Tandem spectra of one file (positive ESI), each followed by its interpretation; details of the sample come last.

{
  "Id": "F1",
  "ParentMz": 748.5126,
  "peak_list": {"573.488": [100, "C37H65O4+"], "340.394": [65, "C23H50N+"], "574.491": 51, "313.273": [35, "C19H37O3+"], "341.396": 33, "467.371": 30, "239.236": [23, "C16H31O+"], "180.138": [20, "C11H18NO+"], "184.072": 18, "352.149": 14, "264.134": 14, "589.485": [13, "C37H65O5+"], "109.102": [13, "C8H13+"], "575.496": 13, "479.366": [12, "C29H52O3P+"], "111.081": [11, "C7H11O+"], "277.212": 11, "261.221": [10, "C18H29O+"], "149.132": 10, "468.376": 10, "147.115": 10, "278.115": [9, "C11H21NO5P+"], "173.132": 9, "282.283": 8, "334.143": 8, "135.118": [8, "C10H15+"], "480.373": 7, "317.246": 7, "148.124": 7, "145.106": 7, "105.072": 7, "318.253": 7, "163.116": 7, "304.267": 6, "150.138": 6, "111.118": [6, "C8H15+"]}
}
Ion C39H75NO10P+, likely [M+H]+ of C39H74NO10P; structure open. A better scan would help confirm this. It comes off at 493 s.

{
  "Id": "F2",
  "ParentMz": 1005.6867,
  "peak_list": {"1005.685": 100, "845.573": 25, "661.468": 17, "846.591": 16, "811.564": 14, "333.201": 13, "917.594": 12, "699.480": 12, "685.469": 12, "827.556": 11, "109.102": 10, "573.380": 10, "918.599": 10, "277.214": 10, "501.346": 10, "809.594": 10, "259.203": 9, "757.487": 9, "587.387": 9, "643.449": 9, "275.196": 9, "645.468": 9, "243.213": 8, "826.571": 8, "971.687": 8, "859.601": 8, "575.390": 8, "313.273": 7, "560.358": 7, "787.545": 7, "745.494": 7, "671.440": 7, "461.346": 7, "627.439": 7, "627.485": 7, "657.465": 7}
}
Fragments with one fitting formula: 109.102 C8H13+. It comes off at 544 s.

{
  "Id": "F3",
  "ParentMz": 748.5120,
  "peak_list": {"573.486": [100, "C37H65O4+"], "574.489": 45, "180.138": [36, "C11H18NO+"], "313.271": 23, "352.152": [22, "C14H27NO7P+"], "317.247": [16, "C21H33O2+"], "467.370": 13, "239.235": 12, "277.216": [12, "C18H29O2+"], "590.379": 12, "261.218": 11, "278.112": 10, "589.480": [10, "C37H65O5+"], "575.499": 9, "334.144": [8, "C21H20NO3+"], "353.153": 8, "121.101": [7, "C9H13+"], "264.133": 7, "198.150": [7, "C11H20NO2+"], "314.275": 7, "109.103": 6, "304.266": 6, "95.088": 6, "149.133": [6, "C11H17+"], "318.250": 5, "135.118": 5, "320.258": [5, "C20H34NO2+"], "123.117": [5, "C9H15+"], "507.398": [5, "C31H56O3P+"], "282.278": [4, "C18H36NO+"], "492.401": 4, "305.264": 4, "220.166": 4, "173.125": 4, "590.483": 4, "181.144": 4}
}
Ion formula probably C39H75NO10P+. It comes off at 491 s.

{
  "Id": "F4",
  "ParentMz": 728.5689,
  "peak_list": {"276.268": [100, "C19H34N+"], "277.271": 23, "272.260": [17, "C16H34NO2+"], "259.241": 14, "294.278": 12, "530.494": [12, "C35H64NO2+"], "368.314": 10, "548.506": [5, "C35H66NO3+"], "531.494": [5, "C39H63+"], "247.240": 4, "338.301": 4, "96.082": 3, "133.103": 3, "350.302": 3, "532.505": 3, "260.246": 3, "549.513": 3, "254.249": 3, "273.261": 3, "147.118": 3, "264.275": 3, "278.276": 2, "710.562": 2, "518.491": 2, "135.117": 2}
}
Ion C41H78NO9+, likely [M+H]+ of C41H77NO9; structure open. Class: Sphingolipids. A better scan would help confirm this. It comes off at 527 s.

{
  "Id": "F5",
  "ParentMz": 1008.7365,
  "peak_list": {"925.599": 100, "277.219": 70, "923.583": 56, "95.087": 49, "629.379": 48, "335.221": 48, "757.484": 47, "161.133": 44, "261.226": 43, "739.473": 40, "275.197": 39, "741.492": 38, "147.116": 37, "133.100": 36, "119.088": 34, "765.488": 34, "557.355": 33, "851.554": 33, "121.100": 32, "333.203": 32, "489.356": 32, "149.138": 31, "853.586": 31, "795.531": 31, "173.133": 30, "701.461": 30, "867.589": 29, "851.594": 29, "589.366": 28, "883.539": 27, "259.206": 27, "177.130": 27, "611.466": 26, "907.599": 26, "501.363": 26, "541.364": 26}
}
Fragments with one fitting formula: 173.133 C13H17+, 161.133 C12H17+, 147.116 C11H15+. It comes off at 524 s.

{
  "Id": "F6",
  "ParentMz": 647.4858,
  "peak_list": {"559.396": [100, "C32H56NaO6+ (loss of C5H12O)"], "560.400": 31, "407.276": [19, "C22H40NaO5+"], "223.130": [16, "C11H20NaO3+"], "211.059": [16, "C8H12NaO5+"], "647.483": [15, "C37H68NaO7+ precursor"], "463.337": 14, "313.275": [12, "C19H37O3+"], "335.217": 11, "247.130": [11, "C13H20NaO3+"], "518.394": 11, "198.050": 11, "139.038": 10, "303.156": [9, "C16H24NaO4+"], "629.478": [9, "C37H66NaO6+ (loss of H2O)"], "277.217": [9, "C18H29O2+"], "391.244": [8, "C21H36NaO5+"], "630.480": 8, "209.116": [8, "C10H18NaO3+"], "507.363": 8, "561.402": 8, "259.206": [7, "C18H27O+"], "317.209": [7, "C18H30NaO3+"], "517.383": 6, "519.396": 6, "335.256": [6, "C19H36NaO3+"], "408.278": 6, "531.409": 5, "263.159": 5, "153.052": [5, "C6H10NaO3+"], "508.370": 5, "607.495": 4, "606.513": 4, "336.221": 4, "421.287": 4, "100.116": 4}
}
Ion formula probably C37H68NaO7+. It comes off at 549 s.

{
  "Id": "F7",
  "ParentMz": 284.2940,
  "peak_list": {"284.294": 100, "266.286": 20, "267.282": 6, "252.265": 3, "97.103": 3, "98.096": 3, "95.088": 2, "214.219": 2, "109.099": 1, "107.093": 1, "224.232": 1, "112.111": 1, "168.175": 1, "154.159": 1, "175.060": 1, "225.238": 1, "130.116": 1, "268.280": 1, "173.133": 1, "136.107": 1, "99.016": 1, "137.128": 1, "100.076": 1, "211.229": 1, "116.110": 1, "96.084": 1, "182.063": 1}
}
Ion formula C18H38NO+; adduct and structure open. A better scan would help confirm this. It comes off at 507 s.

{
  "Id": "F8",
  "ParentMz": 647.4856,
  "peak_list": {"559.397": [100, "C32H56NaO6+ (loss of C5H12O)"], "560.404": 29, "407.280": [21, "C24H39O5+"], "211.059": [20, "C8H12NaO5+"], "629.480": 17, "647.490": [16, "C37H68NaO7+ precursor"], "518.400": 14, "247.131": [14, "C13H20NaO3+"], "335.221": 13, "198.049": 12, "223.131": [12, "C11H20NaO3+"], "463.341": 12, "391.246": [12, "C21H36NaO5+"], "630.485": [11, "C37H67NaO6+•"], "303.154": 10, "335.253": 10, "313.277": 9, "276.227": 9, "317.209": [8, "C18H30NaO3+"], "507.367": 8, "153.052": [7, "C6H10NaO3+"], "139.036": [7, "C5H8NaO3+"], "151.035": 6, "607.508": 5, "351.255": [5, "C21H35O4+"], "606.506": 5, "281.141": 5, "631.480": 5, "394.267": 5, "350.271": 5, "225.073": [5, "C9H14NaO5+"], "408.277": 4, "147.118": 4, "314.270": 4, "277.219": 4, "373.242": 4}
}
Ion formula probably C37H68NaO7+. It comes off at 548 s.

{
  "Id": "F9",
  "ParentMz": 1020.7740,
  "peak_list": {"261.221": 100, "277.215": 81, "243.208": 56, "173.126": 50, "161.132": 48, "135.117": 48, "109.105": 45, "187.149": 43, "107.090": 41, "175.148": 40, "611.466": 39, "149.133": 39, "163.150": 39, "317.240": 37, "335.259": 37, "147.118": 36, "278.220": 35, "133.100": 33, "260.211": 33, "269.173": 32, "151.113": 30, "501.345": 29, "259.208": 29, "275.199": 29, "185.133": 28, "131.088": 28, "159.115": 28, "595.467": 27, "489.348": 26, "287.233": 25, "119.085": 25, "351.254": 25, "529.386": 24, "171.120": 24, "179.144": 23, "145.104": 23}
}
Fragments with one fitting formula: 161.132 C12H17+, 149.133 C11H17+, 147.118 C11H15+, 135.117 C10H15+, 119.085 C9H11+. It comes off at 551 s.

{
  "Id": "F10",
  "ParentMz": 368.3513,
  "peak_list": {"282.316": [100, "C19H40N+ (loss of C4H6O2)"], "326.338": 21, "283.322": 17, "312.325": [10, "C20H42NO+ (loss of C3H4O)"], "366.370": 8, "101.061": 6, "308.326": 5, "123.104": 4, "267.268": [4, "C18H35O+"], "139.044": 4, "161.132": [4, "C12H17+"], "131.059": 4, "268.296": 4, "313.330": 4, "155.087": 3, "297.257": 3, "333.168": 3, "268.276": 3, "295.292": 3, "366.406": 3, "165.050": 3, "167.161": 3}
}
Ion formula C23H46NO2+; adduct and structure open. A better scan would help confirm this. It comes off at 544 s.

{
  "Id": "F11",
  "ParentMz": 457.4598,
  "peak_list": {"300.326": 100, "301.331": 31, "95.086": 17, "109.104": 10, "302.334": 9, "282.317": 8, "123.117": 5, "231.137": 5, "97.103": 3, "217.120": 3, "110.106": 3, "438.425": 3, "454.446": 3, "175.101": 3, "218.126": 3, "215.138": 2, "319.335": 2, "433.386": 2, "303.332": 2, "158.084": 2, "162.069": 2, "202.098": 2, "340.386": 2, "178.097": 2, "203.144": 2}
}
Ion formula probably C29H61O3+. A better scan would help confirm this. Much of the strong signal is not assigned to this ion. It comes off at 541 s.

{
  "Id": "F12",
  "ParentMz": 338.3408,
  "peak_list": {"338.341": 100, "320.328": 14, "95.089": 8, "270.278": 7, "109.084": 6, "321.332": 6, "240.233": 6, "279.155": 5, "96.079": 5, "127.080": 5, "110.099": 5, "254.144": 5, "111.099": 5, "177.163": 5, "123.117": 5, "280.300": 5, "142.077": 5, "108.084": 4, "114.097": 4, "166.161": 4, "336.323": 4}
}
Ion formula probably C22H44NO+. A better scan would help confirm this. It comes off at 545 s.

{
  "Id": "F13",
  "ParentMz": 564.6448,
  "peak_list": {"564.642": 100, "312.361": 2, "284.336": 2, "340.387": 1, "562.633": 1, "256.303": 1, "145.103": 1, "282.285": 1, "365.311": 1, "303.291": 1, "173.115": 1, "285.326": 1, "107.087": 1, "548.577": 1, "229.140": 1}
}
Ion formula C39H82N+; adduct and structure open. A better scan would help confirm this. It comes off at 484 s.

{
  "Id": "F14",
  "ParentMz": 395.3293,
  "peak_list": {"211.147": 100, "157.101": [93, "C12H13+"], "209.132": [70, "C16H17+"], "197.132": [65, "C15H17+"], "251.177": 64, "377.319": [63, "C28H41+ (loss of H2O)"], "223.149": [61, "C17H19+"], "195.116": 55, "199.147": 49, "183.117": [48, "C14H15+"], "253.195": [48, "C19H25+"], "185.132": [43, "C14H17+"], "171.117": [40, "C13H15+"], "213.162": 39, "225.164": [33, "C17H21+"], "169.100": 32, "159.117": [32, "C12H15+"], "237.165": [31, "C18H21+"], "109.102": [27, "C8H13+"], "155.085": [27, "C12H11+"], "293.225": 23, "378.323": 23, "250.171": 22, "196.123": 22, "210.138": 20, "181.103": 20, "145.102": [20, "C11H13+"], "395.329": [20, "C28H43O+ precursor"], "249.164": 20, "252.183": 18, "212.152": 17, "269.190": [17, "C19H25O+"], "307.240": 17, "143.085": [16, "C11H11+"], "187.146": 16, "158.106": 15}
}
Ion formula C28H43O+; adduct and structure open. Class: Steroids and steroid derivatives. It comes off at 488 s.
Ranked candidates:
- Cerevisterol, CC(C)C(C)C=CC(C)C1CCC2C3=CC(O)C4(O)CC(O)CCC4(C)C3CCC21C as [M+H-2H2O]+: 16%
- ergosta-5,7,22,24(28)-tetraen-3beta-ol, C=C(C=CC(C)C1CCC2C3=CC=C4CC(O)CCC4(C)C3CCC21C)C(C)C as [M+H]+: 14%
- 2beta,3beta,12alpha-trihydroxyergosta-7,22-diene, CC(C)C(C)C=CC(C)C1CCC2C3=CCC4CC(O)C(O)CC4(C)C3CC(O)C21C as [M+H-2H2O]+: 6%
- not listed: 64%

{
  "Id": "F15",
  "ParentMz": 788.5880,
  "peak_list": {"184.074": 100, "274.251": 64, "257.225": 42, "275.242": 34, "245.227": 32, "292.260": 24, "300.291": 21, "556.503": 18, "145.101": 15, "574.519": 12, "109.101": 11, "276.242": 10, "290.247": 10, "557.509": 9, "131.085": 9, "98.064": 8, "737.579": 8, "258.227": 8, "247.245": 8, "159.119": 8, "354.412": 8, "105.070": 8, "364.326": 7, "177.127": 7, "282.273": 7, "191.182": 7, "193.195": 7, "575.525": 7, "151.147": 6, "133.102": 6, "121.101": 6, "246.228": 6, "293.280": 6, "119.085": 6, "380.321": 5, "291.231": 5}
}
Fragments with one fitting formula: 145.101 C11H13+, 133.102 C10H13+, 131.085 C10H11+, 121.101 C9H13+, 109.101 C8H13+, 105.070 C8H9+. It comes off at 512 s.

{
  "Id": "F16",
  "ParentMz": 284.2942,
  "peak_list": {"284.294": [100, "C18H38NO+ precursor"], "266.284": [16, "C18H36N+ (loss of H2O)"], "98.100": 6, "267.286": 5, "97.104": 3, "196.207": [2, "C13H26N+ (loss of C5H12O)"], "210.218": 2, "112.111": 1, "154.159": [1, "C10H20N+"], "144.139": [1, "C8H18NO+"], "266.246": 1, "95.089": 1, "107.090": 1, "111.122": 1, "241.284": 1, "140.144": [1, "C9H18N+"], "238.245": 1, "268.282": 1, "152.143": 1, "242.248": 1, "96.095": 1, "147.089": 1, "252.265": 1}
}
Ion formula C18H38NO+; adduct and structure open. A better scan would help confirm this. It comes off at 510 s.

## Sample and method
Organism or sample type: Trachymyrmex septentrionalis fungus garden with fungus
Instrument: maXis
Sample: material: fungus garden; method: C18 reverse phase, ESI positive, maXis Q-TOF; strain: JKS1884; extract: dichloromethane-methanol 2:1
Data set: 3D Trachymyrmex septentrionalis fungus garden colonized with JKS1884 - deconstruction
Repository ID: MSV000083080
